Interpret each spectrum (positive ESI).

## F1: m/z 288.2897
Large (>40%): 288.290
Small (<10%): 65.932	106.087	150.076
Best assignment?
Composition C17H38NO2+; not identified further. RT = 1837 s

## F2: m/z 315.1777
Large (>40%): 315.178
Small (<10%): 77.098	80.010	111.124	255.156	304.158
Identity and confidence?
Best ion formula, uncertain: C14H28NaO6+. RT = 1906 s

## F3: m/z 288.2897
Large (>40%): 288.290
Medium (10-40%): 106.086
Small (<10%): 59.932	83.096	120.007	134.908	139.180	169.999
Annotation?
Composition C17H38NO2+; not identified further. RT = 1729 s

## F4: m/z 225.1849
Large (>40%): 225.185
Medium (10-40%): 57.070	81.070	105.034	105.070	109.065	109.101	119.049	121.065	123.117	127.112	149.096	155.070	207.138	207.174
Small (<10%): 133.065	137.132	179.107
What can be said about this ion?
Composition C14H25O2+; not identified further. Estimated probability 0.96. RT = 2113 s.
Assigned peaks: 225.185 = C14H25O2+ precursor; 207.174 = C14H23O+ (H2O lost); 137.132 = C10H17+ (C4H8O2 lost); 127.112 = C8H15O+ (C6H10O lost); 123.117 = C9H15+; 121.065 = C8H9O+; 109.101 = C8H13+; 109.065 = C7H9O+; 105.070 = C8H9+; 81.070 = C6H9+; 57.070 = C4H9+

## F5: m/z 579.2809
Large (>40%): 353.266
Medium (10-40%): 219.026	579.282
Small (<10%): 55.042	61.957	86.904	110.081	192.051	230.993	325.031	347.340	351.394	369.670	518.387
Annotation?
A weak lead: SQMG 16:0, C25H48O11S, [M+Na]+. This ion alone may not settle the call. Estimated probability 0.63. RT = 2080 s.
Assigned peaks: 579.282 = C25H48NaO11S+ precursor; 353.266 = C19H38NaO4+

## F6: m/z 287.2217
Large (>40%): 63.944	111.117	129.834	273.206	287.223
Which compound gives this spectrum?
Likely formula C16H30O4 ([M+H]+, ion C16H31O4+). Estimated probability 0.75. RT = 1924 s.
Assigned peaks: 287.223 = C16H31O4+ precursor; 273.206 = C15H29O4+ (CH2 lost); 111.117 = C8H15+
Possible structures for C16H30O4 [M+H]+ (probability): 2,2,4-Trimethyl-1,3-pentadienol diisobutyrate, CC(C)C(=O)OCC(C)(C)C(OC(=O)C(C)C)C(C)C 26%; 2,4,4-trimethylpentane-1,3-diyl bis(2-methylpropanoate), CC(C)C(=O)OCC(C)C(OC(=O)C(C)C)C(C)(C)C 4%; other 70%

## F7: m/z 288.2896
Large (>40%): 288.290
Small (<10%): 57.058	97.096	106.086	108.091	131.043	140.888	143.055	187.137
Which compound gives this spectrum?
Best ion formula, uncertain: C17H38NO2+. RT = 1880 s

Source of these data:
Source given for the study: environmental samples
Study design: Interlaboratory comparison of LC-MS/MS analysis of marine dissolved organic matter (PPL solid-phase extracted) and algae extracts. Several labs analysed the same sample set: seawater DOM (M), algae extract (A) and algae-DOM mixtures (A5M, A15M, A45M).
This injection: extract: PPL solid-phase extraction; method: laboratory 24; material: marine dissolved organic matter, PPL extract
Data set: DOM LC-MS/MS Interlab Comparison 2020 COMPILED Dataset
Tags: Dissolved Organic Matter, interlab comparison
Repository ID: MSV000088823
